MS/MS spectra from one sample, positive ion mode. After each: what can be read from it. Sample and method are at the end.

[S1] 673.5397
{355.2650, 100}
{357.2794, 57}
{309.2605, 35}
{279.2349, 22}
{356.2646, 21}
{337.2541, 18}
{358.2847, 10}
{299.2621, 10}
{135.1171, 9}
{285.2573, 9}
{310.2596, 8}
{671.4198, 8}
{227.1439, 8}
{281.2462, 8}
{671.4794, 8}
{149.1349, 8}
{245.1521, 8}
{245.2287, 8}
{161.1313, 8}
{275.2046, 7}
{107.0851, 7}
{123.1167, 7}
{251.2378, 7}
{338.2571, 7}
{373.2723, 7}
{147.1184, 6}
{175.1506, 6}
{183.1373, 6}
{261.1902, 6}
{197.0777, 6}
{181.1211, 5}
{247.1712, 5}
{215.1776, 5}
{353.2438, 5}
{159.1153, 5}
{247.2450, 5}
[M+H]+ of C42H72O6; probably CCCCCCCCC=CCCCCCCCC(=O)OC1CCC2(C)C(C1)CC(O)C1C2CC(O)C2(C)C(C(C)CCC(=O)O)CCC12 or a near isomer. Likely class: Steroids and steroid derivatives. A better scan would help confirm this. RT 10.2 min.
Fragment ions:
  373.2723 = C24H37O3+
  357.2794 = C24H37O2+
  355.2650 = C24H35O2+
  337.2541 = C24H33O+
  285.2573 = C21H33+
  251.2378 = C17H31O+
  227.1439 = C16H19O+
  183.1373 = C11H19O2+
  135.1171 = C10H15+
  123.1167 = C9H15+
  107.0851 = C8H11+
Chance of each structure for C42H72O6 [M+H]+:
  CCCCCCCCC=CCCCCCCCC(=O)OC1CCC2(C)C(C1)CC(O)C1C2CC(O)C2(C)C(C(C)CCC(=O)O)CCC12 0.15
  something else 0.85

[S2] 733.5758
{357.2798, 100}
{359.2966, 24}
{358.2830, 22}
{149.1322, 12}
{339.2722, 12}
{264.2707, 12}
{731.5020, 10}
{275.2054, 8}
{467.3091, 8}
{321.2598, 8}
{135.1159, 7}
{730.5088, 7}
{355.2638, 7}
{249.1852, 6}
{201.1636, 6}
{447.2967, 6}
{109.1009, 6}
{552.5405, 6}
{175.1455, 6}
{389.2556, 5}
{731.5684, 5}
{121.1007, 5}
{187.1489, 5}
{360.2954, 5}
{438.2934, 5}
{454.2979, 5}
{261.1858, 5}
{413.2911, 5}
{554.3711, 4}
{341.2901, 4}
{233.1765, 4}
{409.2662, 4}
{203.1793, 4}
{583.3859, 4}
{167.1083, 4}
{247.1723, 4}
Likely formula C48H76O5 ([M+H]+, ion C48H77O5+). RT 10.2 min.
Fragment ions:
  359.2966 = C24H39O2+
  357.2798 = C24H37O2+
  355.2638 = C24H35O2+
  261.1858 = C17H25O2+
  249.1852 = C16H25O2+
  203.1793 = C15H23+
  201.1636 = C15H21+
  187.1489 = C14H19+
  149.1322 = C11H17+
  121.1007 = C9H13+
  109.1009 = C8H13+
Chance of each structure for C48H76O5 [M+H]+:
  CCC=CCC=CCC=CCC=CCC=CCCCCCCCC(=O)OC1CCC2(C)C(CCC3C2CC(O)C2(C)C(C(C)CCC(=O)O)CCC32)C1 0.44
  something else 0.56

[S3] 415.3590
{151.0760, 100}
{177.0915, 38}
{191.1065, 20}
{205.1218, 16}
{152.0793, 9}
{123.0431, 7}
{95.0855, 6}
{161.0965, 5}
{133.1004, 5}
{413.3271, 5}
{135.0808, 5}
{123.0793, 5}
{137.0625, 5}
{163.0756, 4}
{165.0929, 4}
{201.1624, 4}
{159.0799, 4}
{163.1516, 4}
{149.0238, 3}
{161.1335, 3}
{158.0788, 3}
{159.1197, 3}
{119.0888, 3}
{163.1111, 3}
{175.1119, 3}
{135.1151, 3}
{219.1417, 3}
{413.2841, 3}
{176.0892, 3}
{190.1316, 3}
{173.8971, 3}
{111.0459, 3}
Tentative composition C28H47O2+. Likely class: Prenol lipids. RT 10.3 min.
Fragment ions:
  205.1218 = C13H17O2+
  191.1065 = C12H15O2+
  177.0915 = C11H13O2+
  163.0756 = C10H11O2+
  161.0965 = C11H13O+
  151.0760 = C9H11O2+
  135.0808 = C9H11O+
  133.1004 = C10H13+
  95.0855 = C7H11+
Chance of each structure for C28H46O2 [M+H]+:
  CC(C)=CCCC(C)CCCC(C)CCCC1(C)CCc2cc(O)c(C)c(C)c2O1 0.14
  CC(C)=CCCC(C)CCCC(C)CCCC1(C)CCc2c(C)c(O)cc(C)c2O1 0.13
  something else 0.73

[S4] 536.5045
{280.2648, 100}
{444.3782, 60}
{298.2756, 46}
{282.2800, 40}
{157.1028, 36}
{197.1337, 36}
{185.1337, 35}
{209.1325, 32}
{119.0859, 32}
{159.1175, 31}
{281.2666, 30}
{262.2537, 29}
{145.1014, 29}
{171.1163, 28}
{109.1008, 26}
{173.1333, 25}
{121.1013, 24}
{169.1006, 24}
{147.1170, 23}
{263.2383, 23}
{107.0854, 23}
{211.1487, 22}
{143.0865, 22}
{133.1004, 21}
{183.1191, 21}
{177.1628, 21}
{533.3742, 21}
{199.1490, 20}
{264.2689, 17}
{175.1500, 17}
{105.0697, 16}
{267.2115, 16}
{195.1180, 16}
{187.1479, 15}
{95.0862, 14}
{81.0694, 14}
Tentative composition C34H66NO3+. RT 10.4 min.
Fragment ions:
  298.2756 = C18H36NO2+
  282.2800 = C18H36NO+
  280.2648 = C18H34NO+
  267.2115 = C20H27+
  264.2689 = C18H34N+
  263.2383 = C18H31O+
  262.2537 = C18H32N+
  211.1487 = C16H19+
  199.1490 = C15H19+
  197.1337 = C15H17+
  187.1479 = C14H19+
  173.1333 = C13H17+
  171.1163 = C13H15+
  169.1006 = C13H13+
  159.1175 = C12H15+
  147.1170 = C11H15+
  145.1014 = C11H13+
  143.0865 = C11H11+
  133.1004 = C10H13+
  121.1013 = C9H13+
  119.0859 = C9H11+
  109.1008 = C8H13+
  107.0854 = C8H11+
  105.0697 = C8H9+
  95.0862 = C7H11+
  81.0694 = C6H9+

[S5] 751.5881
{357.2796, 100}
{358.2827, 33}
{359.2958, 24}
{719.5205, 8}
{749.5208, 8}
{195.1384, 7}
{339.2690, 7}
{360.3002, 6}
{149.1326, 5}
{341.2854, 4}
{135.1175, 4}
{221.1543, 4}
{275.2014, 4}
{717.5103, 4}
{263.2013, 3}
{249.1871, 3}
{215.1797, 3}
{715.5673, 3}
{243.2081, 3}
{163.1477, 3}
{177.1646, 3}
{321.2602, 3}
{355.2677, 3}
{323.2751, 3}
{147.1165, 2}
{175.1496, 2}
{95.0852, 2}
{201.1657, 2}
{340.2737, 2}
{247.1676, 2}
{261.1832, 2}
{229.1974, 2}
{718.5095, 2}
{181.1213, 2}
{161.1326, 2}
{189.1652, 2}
Tentatively CC(CCC(=O)O)C1CCC2C3CCC4CC(OC(=O)CCC(C)C5CCC6C7CCC8CC(O)CCC8(C)C7CC(O)C56C)CCC4(C)C3CCC12C or a related isomer (C48H78O6, [M+H]+). Likely class: Steroids and steroid derivatives. RT 10.4 min.
Fragment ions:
  359.2958 = C24H39O2+
  357.2796 = C24H37O2+
  341.2854 = C24H37O+
  339.2690 = C24H35O+
  195.1384 = C12H19O2+
  149.1326 = C11H17+
Chance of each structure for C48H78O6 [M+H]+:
  CC(CCC(=O)O)C1CCC2C3CCC4CC(OC(=O)CCC(C)C5CCC6C7CC(O)C8CC(O)CCC8(C)C7CCC56C)CCC4(C)C3CCC12C 0.12
  CC(CCC(=O)OC1CCC2(C)C(CCC3C2CC(O)C2(C)C(C(C)CCC(=O)O)CCC32)C1)C1CCC2C3CCC4CC(O)CCC4(C)C3CCC12C 0.09
  CC(CCC(=O)O)C1CCC2C3CCC4CC(OC(=O)CCC(C)C5CCC6C7CCC8CC(O)CCC8(C)C7CC(O)C56C)CCC4(C)C3CCC12C 0.08
  CC(CCC(=O)OC1CCC2(C)C(C1)CC(O)C1C2CCC2(C)C(C(C)CCC(=O)O)CCC12)C1CCC2C3CCC4CC(O)CCC4(C)C3CCC12C (in silico) 0.06
  CC(CCC(=O)O)C1CCC2C3CCC4CC(OC(=O)CCC(C)C5CCC6C7C(O)CC8CC(O)CCC8(C)C7CCC56C)CCC4(C)C3CCC12C 0.05
  something else 0.60

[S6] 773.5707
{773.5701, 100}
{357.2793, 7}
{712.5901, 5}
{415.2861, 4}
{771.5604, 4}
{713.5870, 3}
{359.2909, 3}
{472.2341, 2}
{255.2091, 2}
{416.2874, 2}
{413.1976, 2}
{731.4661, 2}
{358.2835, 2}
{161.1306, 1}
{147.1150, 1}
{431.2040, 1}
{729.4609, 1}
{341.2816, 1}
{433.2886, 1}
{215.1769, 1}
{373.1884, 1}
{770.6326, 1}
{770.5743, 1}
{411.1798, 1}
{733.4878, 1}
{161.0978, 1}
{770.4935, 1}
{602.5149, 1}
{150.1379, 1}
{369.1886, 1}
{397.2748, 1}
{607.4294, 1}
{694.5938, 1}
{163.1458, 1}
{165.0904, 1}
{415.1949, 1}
Tentative composition C48H78NaO6+. This ion alone may not settle the call. RT 10.4 min.

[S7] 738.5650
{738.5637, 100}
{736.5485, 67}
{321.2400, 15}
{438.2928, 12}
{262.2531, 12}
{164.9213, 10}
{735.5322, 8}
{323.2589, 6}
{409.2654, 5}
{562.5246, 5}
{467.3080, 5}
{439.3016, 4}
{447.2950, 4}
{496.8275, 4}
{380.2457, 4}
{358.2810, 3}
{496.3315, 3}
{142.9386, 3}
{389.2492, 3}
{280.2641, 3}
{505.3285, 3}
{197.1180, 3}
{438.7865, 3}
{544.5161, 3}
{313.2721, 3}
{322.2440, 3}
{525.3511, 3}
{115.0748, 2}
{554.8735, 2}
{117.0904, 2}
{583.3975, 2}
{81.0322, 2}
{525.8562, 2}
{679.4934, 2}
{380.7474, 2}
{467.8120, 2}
Tentative composition C44H77NNaO6+. This ion alone may not settle the call. RT 10.5 min.

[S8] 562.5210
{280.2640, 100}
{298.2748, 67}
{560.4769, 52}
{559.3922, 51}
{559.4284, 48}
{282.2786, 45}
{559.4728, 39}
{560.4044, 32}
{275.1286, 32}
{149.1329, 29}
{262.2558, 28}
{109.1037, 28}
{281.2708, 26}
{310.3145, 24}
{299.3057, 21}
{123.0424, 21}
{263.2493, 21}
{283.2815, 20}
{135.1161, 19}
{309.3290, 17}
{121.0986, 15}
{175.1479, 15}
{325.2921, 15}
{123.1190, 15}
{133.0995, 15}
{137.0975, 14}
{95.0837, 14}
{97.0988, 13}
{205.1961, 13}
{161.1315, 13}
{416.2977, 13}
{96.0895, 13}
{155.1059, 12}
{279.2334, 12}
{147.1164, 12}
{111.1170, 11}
Tentatively the lipid Cer 36:3;O2 (C36H67NO3, [M+H]+). RT 10.5 min.

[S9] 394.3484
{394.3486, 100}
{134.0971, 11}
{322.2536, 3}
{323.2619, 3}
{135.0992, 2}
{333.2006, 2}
Likely DODPA, CC(C)(C)CC(C)(C)c1ccc(Nc2ccc(C(C)(C)CC(C)(C)C)cc2)cc1 (C28H43N, [M+H]+). Likely class: Benzene and substituted derivatives. RT 10.5 min.
Fragment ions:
  394.3486 = C28H44N+ precursor
  323.2619 = C23H33N+•
  322.2536 = C23H32N+ (loss of C5H12)
  134.0971 = C9H12N+
Chance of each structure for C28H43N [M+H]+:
  DODPA, CC(C)(C)CC(C)(C)c1ccc(Nc2ccc(C(C)(C)CC(C)(C)C)cc2)cc1 0.70
  CCCCCC(C)(C)c1ccc(Nc2ccc(C(C)(C)CCCCC)cc2)cc1 0.12
  CCC(C)(C)C(C)(C)c1ccc(Nc2ccc(C(C)(C)C(C)(C)CC)cc2)cc1 0.04
  something else 0.14

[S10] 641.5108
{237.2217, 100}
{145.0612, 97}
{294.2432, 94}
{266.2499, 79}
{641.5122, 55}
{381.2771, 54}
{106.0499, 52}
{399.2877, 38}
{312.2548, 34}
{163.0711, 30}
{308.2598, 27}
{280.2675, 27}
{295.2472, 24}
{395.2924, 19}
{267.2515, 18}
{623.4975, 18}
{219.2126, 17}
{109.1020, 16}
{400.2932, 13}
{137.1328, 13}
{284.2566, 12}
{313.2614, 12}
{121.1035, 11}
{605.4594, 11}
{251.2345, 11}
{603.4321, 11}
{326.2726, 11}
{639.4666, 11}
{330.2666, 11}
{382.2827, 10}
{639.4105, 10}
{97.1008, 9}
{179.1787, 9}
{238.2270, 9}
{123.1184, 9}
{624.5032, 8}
Likely formula C36H68N2O7 ([M+H]+, ion C36H69N2O7+). Likely class: Carboxylic acids and derivatives. RT 10.6 min.
Fragment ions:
  641.5122 = C36H69N2O7+ precursor
  623.4975 = C36H67N2O6+ (loss of H2O)
  399.2877 = C21H39N2O5+
  395.2924 = C22H39N2O4+
  381.2771 = C21H37N2O4+
  330.2666 = C21H34N2O+•
  326.2726 = C22H34N2+•
  312.2548 = C18H34NO3+
  308.2598 = C19H34NO2+
  294.2432 = C18H32NO2+
  237.2217 = C16H29O+
  179.1787 = C13H23+
  163.0711 = C5H11N2O4+
  145.0612 = C5H9N2O3+
  137.1328 = C10H17+
  109.1020 = C8H13+
  106.0499 = C3H8NO3+
  97.1008 = C7H13+
Chance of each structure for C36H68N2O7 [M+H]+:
  CC(C)CCCCCCCCCCCC(=O)OC(CCCCCCCCCCC(C)C)CC(=O)NCC(=O)NC(CO)C(=O)O 0.09
  Topostin D (D640), CCCCCCCCCCCCCC(CC(=O)NCC(=O)NC(CO)C(=O)O)OC(=O)CCCCCCCCCCCC(C)C 0.09
  NAGlySer 15:0/16:0, CCCCCCCCCCCCCCC(=O)OC(CCCCCCCC)CCCCCCC(=O)NCC(=O)NC(CO)C(=O)O 0.05
  something else 0.77

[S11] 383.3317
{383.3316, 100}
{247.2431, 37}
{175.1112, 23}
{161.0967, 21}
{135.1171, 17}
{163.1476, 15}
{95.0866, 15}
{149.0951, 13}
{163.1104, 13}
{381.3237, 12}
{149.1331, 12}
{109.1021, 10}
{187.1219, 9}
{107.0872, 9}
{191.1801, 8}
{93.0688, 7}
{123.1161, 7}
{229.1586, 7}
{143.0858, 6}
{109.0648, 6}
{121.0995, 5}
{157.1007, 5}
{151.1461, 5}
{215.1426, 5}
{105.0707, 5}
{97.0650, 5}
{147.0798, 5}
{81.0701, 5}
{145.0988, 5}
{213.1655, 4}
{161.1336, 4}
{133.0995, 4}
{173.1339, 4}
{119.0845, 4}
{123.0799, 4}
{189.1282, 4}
Tentatively CC(C)CCCC(C)C1CCC2C3=CC=C4CC(=O)CCC4(C)C3CCC21C (C27H42O, [M+H]+). Likely class: Steroids and steroid derivatives. RT 10.7 min.
Fragment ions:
  383.3316 = C27H43O+ precursor
  247.2431 = C18H31+
  229.1586 = C16H21O+
  215.1426 = C15H19O+
  191.1801 = C14H23+
  189.1282 = C13H17O+
  175.1112 = C12H15O+
  163.1476 = C12H19+
  161.1336 = C12H17+
  161.0967 = C11H13O+
  157.1007 = C12H13+
  149.1331 = C11H17+
  147.0798 = C10H11O+
  143.0858 = C11H11+
  135.1171 = C10H15+
  123.1161 = C9H15+
  123.0799 = C8H11O+
  109.1021 = C8H13+
  109.0648 = C7H9O+
  105.0707 = C8H9+
  97.0650 = C6H9O+
  95.0866 = C7H11+
  81.0701 = C6H9+
Chance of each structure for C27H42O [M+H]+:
  CC(C)CCCC(C)C1CCC2C3=CC=C4CC(=O)CCC4(C)C3CCC21C 0.65
  3,5-cholestadien-7-one, CC(C)CCCC(C)C1CCC2C3C(=O)C=C4C=CCCC4(C)C3CCC12C 0.10
  something else 0.25

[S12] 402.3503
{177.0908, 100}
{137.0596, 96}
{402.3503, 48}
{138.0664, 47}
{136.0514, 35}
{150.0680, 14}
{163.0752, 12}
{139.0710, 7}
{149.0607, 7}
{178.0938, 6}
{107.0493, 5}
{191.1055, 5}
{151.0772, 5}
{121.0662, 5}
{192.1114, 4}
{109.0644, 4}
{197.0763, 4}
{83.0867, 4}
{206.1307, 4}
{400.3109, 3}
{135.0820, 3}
Small ions: 138.0664 C6H8N3O+, 107.0493 C7H7O+. RT 10.7 min.

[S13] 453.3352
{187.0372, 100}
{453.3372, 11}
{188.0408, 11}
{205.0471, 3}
Tentative composition C28H46NaO3+. RT 10.7 min.
Fragment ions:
  453.3372 = C28H46NaO3+ precursor
  187.0372 = C9H8NaO3+
Chance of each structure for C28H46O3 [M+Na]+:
  Cc1c(O)cc2c(c1C=O)OC(C)(CCCC(C)CCCC(C)CCCC(C)C)CC2 0.11
  Cc1cc(O)c(C=O)c2c1OC(C)(CCCC(C)CCCC(C)CCCC(C)C)CC2 0.10
  CC(=O)c1c(O)ccc2c1OC(C)(CCCC(C)CCCC(C)CCCC(C)C)CC2 0.06
  CC(=O)c1cc2c(cc1O)OC(C)(CCCC(C)CCCC(C)CCCC(C)C)CC2 0.04
  something else 0.69

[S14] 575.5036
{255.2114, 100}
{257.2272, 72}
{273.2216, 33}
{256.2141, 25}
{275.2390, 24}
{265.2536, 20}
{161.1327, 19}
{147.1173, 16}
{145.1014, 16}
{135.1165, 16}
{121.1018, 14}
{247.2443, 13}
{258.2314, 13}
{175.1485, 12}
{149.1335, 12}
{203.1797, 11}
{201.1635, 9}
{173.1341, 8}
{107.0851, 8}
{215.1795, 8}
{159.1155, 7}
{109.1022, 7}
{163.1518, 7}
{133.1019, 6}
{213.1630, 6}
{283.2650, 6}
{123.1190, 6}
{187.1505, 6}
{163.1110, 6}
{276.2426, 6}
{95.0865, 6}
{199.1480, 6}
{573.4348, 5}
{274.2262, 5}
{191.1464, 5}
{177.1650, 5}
Tentative composition C37H67O4+. RT 10.7 min.
Fragment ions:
  273.2216 = C19H29O+
  265.2536 = C18H33O+
  257.2272 = C19H29+
  255.2114 = C19H27+
  215.1795 = C16H23+
  213.1630 = C16H21+
  203.1797 = C15H23+
  201.1635 = C15H21+
  199.1480 = C15H19+
  177.1650 = C13H21+
  175.1485 = C13H19+
  163.1110 = C11H15O+
  161.1327 = C12H17+
  149.1335 = C11H17+
  147.1173 = C11H15+
  145.1014 = C11H13+
  135.1165 = C10H15+
  133.1019 = C10H13+
  121.1018 = C9H13+
  109.1022 = C8H13+
  107.0851 = C8H11+
  95.0865 = C7H11+

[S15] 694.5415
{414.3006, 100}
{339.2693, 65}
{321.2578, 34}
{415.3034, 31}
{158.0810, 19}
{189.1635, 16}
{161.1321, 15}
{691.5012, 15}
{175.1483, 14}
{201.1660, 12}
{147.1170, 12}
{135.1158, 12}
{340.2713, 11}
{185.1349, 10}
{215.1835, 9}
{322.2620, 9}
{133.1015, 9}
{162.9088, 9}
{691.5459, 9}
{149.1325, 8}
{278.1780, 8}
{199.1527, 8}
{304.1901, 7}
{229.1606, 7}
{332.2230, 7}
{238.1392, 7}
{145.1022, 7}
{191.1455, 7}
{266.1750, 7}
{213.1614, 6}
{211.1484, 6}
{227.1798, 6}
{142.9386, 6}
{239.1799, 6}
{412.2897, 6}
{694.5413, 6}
Tentatively CCCCCC=CCC=CCCCCCCCC(=O)OC1CCC2(C)C(CCC3C2CC(O)C2(C)C(C(C)CCC(=O)NCC(=O)O)CCC32)C1 or a related isomer (C44H73NO6, [M+H-H2O]+). RT 10.8 min.
Fragment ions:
  694.5413 = C44H72NO5+ precursor
  414.3006 = C26H40NO3+
  339.2693 = C24H35O+
  332.2230 = C20H30NO3+
  321.2578 = C24H33+
  304.1901 = C18H26NO3+
  266.1750 = C15H24NO3+
  239.1799 = C18H23+
  227.1798 = C17H23+
  211.1484 = C16H19+
  189.1635 = C14H21+
  175.1483 = C13H19+
  161.1321 = C12H17+
  158.0810 = C7H12NO3+
  149.1325 = C11H17+
  147.1170 = C11H15+
  145.1022 = C11H13+
  133.1015 = C10H13+
Chance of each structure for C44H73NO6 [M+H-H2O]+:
  CCCCCC=CCC=CCCCCCCCC(=O)OC1CCC2(C)C(CCC3C2CC(O)C2(C)C(C(C)CCC(=O)NCC(=O)O)CCC32)C1 0.55
  something else 0.45

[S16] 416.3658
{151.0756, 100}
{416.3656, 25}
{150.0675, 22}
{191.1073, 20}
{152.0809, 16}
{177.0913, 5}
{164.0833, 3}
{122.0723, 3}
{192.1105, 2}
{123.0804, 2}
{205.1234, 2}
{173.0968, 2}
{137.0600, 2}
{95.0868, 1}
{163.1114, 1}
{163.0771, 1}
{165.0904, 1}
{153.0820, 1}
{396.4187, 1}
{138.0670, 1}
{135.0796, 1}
Formula candidates: C24H51NO2P+ (75% of fragment height). RT 10.9 min.

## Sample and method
Organism or sample type: Homo sapiens
MS platform: maXis
Study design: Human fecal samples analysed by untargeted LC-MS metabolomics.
Preparation in this study: C18 reversed-phase UPLC coupled to Bruker Daltonics maXis Impact QTOF mass spectrometer.
Method: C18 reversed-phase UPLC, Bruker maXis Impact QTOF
Material: feces
Project: ONR - Human- QTOF
Keywords: human, fecal
Accession: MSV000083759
